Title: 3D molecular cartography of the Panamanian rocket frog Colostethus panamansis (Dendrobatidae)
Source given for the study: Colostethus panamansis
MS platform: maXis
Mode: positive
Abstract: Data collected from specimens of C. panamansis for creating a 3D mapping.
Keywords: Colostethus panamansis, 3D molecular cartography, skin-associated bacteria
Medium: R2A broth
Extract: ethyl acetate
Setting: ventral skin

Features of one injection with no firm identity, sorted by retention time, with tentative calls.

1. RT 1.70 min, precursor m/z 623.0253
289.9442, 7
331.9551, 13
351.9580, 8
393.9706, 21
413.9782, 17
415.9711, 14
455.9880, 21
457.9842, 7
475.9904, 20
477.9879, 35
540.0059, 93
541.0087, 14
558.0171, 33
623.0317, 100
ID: Likely inorganic or metal-containing ion.

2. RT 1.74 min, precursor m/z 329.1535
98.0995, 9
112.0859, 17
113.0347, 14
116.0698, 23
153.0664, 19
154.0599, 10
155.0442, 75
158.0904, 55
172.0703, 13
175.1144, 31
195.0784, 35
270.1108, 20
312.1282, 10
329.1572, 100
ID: Mass differences fit NH3 to 312.1282. Fragments with one fitting formula: 116.0698 C5H10NO2+. Formula: undetermined. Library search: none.

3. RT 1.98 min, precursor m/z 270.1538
110.0705, 25 <C5H8N3+ (loss of C6H12N2O3)>
120.0808, 6 <C8H10N+ (loss of C3H10N4O3)>
130.0898, 4
141.0629, 13
147.1087, 5
156.0763, 9 <C6H10N3O2+ (loss of C5H10N2O)>
165.1019, 18 <C9H13N2O+ (loss of C2H7N3O2)>
165.1532, 5
183.1121, 24 <C9H15N2O2+ (loss of C2H5N3O)>
210.1235, 34 <C10H16N3O2+ (loss of CH4N2O)>
211.1079, 100 <C10H15N2O3+ (loss of CH5N3)>
212.1122, 8
236.1017, 7
270.1513, 16
ID: Best ion formula, uncertain: C11H20N5O3+.

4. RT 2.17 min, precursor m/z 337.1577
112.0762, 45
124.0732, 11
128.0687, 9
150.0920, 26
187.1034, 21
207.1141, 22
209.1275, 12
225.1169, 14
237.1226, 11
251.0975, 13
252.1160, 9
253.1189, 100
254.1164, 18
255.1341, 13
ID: Formula: undetermined. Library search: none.

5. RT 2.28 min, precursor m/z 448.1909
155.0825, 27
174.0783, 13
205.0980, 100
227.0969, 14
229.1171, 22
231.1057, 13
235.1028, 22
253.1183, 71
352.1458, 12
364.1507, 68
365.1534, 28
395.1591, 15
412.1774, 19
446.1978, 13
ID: Tentative formulas, best first: C22H30N3O5S+ (91% of fragment height). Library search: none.

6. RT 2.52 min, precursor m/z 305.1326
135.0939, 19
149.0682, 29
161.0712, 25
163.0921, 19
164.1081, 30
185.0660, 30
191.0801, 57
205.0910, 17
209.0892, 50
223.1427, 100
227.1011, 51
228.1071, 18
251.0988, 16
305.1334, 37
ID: Mass differences fit 3 H2O to 251.0988. Formula: undetermined. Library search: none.

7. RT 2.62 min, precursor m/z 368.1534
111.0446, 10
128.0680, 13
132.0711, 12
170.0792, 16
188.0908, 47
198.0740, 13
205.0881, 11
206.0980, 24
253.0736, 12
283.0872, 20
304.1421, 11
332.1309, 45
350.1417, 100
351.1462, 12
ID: Mass differences fit H2O to 350.1417, 2 H2O to 332.1309, C6H10O5 to 206.0980, C6H12O6 to 188.0908. Formula: undetermined. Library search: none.

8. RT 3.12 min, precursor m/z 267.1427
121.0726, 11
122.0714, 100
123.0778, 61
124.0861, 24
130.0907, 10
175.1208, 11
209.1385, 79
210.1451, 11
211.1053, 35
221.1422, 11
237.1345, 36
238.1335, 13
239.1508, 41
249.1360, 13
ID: Tentative formulas, best first: C12H19N4O3+ (87% of fragment height). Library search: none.

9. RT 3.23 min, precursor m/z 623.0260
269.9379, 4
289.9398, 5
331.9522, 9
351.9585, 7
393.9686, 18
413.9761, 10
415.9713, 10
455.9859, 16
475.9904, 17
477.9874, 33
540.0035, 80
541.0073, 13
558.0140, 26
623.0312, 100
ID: Likely inorganic or metal-containing ion.

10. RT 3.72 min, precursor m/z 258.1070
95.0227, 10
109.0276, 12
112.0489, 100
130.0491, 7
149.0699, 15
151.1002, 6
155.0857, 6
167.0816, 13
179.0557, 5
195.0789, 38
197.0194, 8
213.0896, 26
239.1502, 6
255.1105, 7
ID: Mass differences fit C6H10O4 to 112.0489. Fragments with one fitting formula: 112.0489 C4H6N3O+. Formula: undetermined. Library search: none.

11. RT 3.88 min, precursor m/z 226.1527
125.0707, 55 <C6H9N2O+ (loss of C5H11NO)>
126.0739, 5
136.1104, 4
153.0654, 9 <C7H9N2O2+ (loss of C4H11N)>
154.0741, 18
155.0735, 6
165.1002, 2
166.9452, 6
181.1360, 8
202.9678, 3
209.0501, 2
209.1297, 100 <C11H17N2O2+ (loss of NH3)>
210.1342, 16
212.9467, 3
ID: Ion C11H20N3O2+, likely [M+H]+ of C11H19N3O2; structure open. Class: Carboxylic acids and derivatives.
Candidates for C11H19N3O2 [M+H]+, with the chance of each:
  NCCCCC1NC(=O)C2CCCN2C1=O, p=22%
  not listed, p=78%

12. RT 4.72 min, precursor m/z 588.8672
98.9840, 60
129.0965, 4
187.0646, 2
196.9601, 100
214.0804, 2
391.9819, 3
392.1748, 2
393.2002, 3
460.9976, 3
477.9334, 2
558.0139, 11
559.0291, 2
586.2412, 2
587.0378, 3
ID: Likely inorganic or metal-containing ion.

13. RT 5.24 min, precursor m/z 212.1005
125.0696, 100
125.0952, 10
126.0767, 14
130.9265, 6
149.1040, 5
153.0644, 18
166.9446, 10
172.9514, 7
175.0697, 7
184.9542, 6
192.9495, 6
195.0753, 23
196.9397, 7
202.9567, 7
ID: Mass differences fit NH3 to 195.0753. Tentative formulas, best first: C7H15N3NaO3+ (59% of fragment height). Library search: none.

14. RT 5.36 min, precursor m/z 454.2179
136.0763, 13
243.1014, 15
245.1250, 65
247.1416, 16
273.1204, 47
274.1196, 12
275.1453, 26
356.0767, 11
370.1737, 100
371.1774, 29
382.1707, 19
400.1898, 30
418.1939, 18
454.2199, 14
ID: Mass differences fit 2 H2O to 418.1939. Tentative formulas, best first: C25H32N3O3S+ (86% of fragment height). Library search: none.

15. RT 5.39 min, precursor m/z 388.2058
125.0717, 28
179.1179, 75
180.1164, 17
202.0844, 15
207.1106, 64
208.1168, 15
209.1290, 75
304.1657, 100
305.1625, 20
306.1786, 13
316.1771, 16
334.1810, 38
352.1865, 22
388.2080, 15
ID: Mass differences fit 2 H2O to 352.1865. Tentative formulas, best first: C17H30N3O7+ (87% of fragment height). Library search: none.

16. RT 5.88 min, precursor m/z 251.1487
95.0568, 9
96.0659, 7
110.0712, 100 <C5H8N3+ (loss of C7H11NO2)>
121.0841, 9
142.1187, 7
148.0892, 7
166.0607, 13 <C7H8N3O2+ (loss of C5H11N)>
177.9300, 7
178.1339, 70 <C10H16N3+ (loss of C2H3NO2)>
190.1310, 6
223.1720, 10
232.9894, 7
234.1188, 14
251.1508, 67 <precursor>
ID: Composition C12H19N4O2+; not identified further. This scan alone may not settle the call.

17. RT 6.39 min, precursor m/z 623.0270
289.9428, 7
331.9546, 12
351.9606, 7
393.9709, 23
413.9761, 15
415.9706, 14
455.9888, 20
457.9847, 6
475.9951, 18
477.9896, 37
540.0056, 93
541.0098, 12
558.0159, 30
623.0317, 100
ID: Likely inorganic or metal-containing ion.

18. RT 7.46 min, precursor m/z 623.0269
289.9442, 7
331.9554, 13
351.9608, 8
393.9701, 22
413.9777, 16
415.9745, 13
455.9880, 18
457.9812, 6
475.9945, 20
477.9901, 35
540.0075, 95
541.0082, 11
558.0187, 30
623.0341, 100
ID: Likely inorganic or metal-containing ion.

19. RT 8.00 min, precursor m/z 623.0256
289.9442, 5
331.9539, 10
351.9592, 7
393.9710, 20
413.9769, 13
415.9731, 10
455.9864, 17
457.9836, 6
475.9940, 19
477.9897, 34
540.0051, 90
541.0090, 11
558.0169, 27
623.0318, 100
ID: Likely inorganic or metal-containing ion.

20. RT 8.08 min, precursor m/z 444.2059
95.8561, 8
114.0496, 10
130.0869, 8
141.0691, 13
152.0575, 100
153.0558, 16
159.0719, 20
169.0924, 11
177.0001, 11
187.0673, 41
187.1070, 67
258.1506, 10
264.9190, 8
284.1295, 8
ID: Formula: undetermined. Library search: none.

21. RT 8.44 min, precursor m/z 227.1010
98.0604, 4
114.0945, 3
116.0700, 9 <C5H10NO2+ (loss of C5H5NO2)>
125.0727, 15 <C6H9N2O+ (loss of C4H6O3)>
137.0689, 3
137.1073, 37 <C8H13N2+ (loss of C2H2O4)>
153.0997, 3
162.0973, 3
164.0774, 3
181.0964, 100 <C9H13N2O2+ (loss of CH2O2)>
182.0994, 10
183.1115, 39 <C9H15N2O2+ (loss of CO2)>
184.9629, 4
209.0920, 23 <C10H13N2O3+ (loss of H2O)>
ID: Best ion formula, uncertain: C10H15N2O4+.

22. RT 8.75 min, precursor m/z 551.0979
97.0288, 68 <C5H5O2+>
110.0710, 11 <C5H8N3+>
113.0350, 50
120.0766, 12 <C3H10N3O2+>
143.1169, 9 <C7H15N2O+>
148.0372, 14
199.1489, 12 <C15H19+>
201.1206, 9
227.0664, 100
228.0742, 16
229.1585, 14
261.1282, 9
279.1433, 10
383.2320, 9
ID: [M+H]+ of C18H23N4O14P; best candidate, uncertain: Uridylyl-(3',5')-uridine, O=c1ccn(C2OC(COP(=O)(O)OC3C(CO)OC(n4ccc(=O)[nH]c4=O)C3O)C(O)C2O)c(=O)[nH]1.

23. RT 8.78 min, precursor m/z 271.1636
98.0573, 6
100.1164, 7
107.0495, 7 <C7H7O+ (loss of C6H16N2O3)>
112.0744, 100 <C6H10NO+ (loss of C7H13NO3)>
113.0804, 16
125.0682, 8
128.1059, 22 <C7H14NO+ (loss of C6H9NO3)>
138.1283, 6 <C9H16N+ (loss of C4H7NO4)>
174.1136, 23 <C8H16NO3+ (loss of C5H7NO)>
185.0819, 7 <C9H13O4+ (loss of C4H10N2)>
223.1436, 8 <C12H19N2O2+ (loss of CH4O2)>
225.1583, 15 <C12H21N2O2+ (loss of CH2O2)>
253.1505, 11
271.1635, 16 <precursor>
ID: Best ion formula, uncertain: C13H23N2O4+.

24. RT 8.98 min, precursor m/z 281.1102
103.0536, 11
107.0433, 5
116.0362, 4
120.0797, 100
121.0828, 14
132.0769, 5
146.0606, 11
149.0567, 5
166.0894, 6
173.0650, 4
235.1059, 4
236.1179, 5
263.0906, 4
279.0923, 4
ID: Tentative formulas, best first: C8H17N4O7+ (73% of fragment height). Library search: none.

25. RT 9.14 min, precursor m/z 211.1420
112.0272, 6
114.0918, 18 <C6H12NO+ (loss of C5H7NO)>
126.1262, 7 <C8H16N+ (loss of C3H3NO2)>
138.1303, 28
153.0637, 15
154.0729, 100
155.0754, 19
155.1558, 21 <C9H19N2+ (loss of C2O2)>
167.0611, 13
183.1507, 28 <C10H19N2O+ (loss of CO)>
184.1528, 7
185.0708, 15
194.1179, 13 <C11H16NO2+ (loss of NH3)>
211.1434, 59 <precursor>
ID: Tentatively Cyclo(proline-leucine), CC(C)CC1NC(=O)C2CCCN2C1=O or a related isomer (C11H18N2O2, [M+H]+). Class: Carboxylic acids and derivatives.
Candidates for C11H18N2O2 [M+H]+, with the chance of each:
  Cyclo(proline-leucine), CC(C)CC1NC(=O)C2CCCN2C1=O, p=31%
  not listed, p=69%

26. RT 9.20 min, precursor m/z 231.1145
99.0915, 24 <C5H11N2+ (loss of C5H8O2S)>
101.0692, 14 <C4H9N2O+ (loss of C6H10OS)>
116.0733, 7
125.0916, 7
127.0875, 38 <C6H11N2O+ (loss of C4H8OS)>
133.0518, 7
136.0617, 11
137.0978, 9 <C9H13O+ (loss of CH6N2OS)>
155.0835, 10
155.1169, 30 <C8H15N2O+ (loss of C2H4OS)>
183.1119, 100 <C9H15N2O2+ (loss of CH4S)>
184.1171, 7
187.0527, 8 <C7H11N2O2S+ (loss of C3H8)>
211.1461, 8
ID: Best ion formula, uncertain: C10H19N2O2S+. This spectrum alone may not be enough to confirm it.
Candidates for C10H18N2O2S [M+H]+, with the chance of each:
  3-(2-methylsulfanylethyl)-6-propan-2-ylpiperazine-2,5-dione, CSCCC1NC(=O)C(C(C)C)NC1=O, p=45%
  not listed, p=55%

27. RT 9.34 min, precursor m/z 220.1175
97.0529, 3
108.0200, 3
110.9734, 3
115.9994, 3
125.0440, 12 <C4H5N4O+ (loss of C6H9N)>
135.0381, 4
136.0616, 4
147.0627, 3
152.0267, 3
152.0563, 100 <C5H6N5O+ (loss of C5H8)>
164.0559, 49 <C6H6N5O+ (loss of C4H8)>
165.0646, 4
175.0196, 4
175.1203, 3
ID: Ion C10H14N5O+, likely [M+H]+ of C10H13N5O; structure open.

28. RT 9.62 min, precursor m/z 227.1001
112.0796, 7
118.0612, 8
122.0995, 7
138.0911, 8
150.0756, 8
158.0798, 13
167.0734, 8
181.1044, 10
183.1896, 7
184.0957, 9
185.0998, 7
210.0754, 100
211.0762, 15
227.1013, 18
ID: Tentative formulas, best first: C10H15N2O4+ (52% of fragment height). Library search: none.

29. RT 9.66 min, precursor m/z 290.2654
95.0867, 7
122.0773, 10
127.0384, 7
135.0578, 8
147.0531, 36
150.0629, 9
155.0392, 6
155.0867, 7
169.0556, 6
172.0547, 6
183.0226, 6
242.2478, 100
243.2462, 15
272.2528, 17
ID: Mass differences fit H2O to 272.2528. Formula: undetermined. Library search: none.
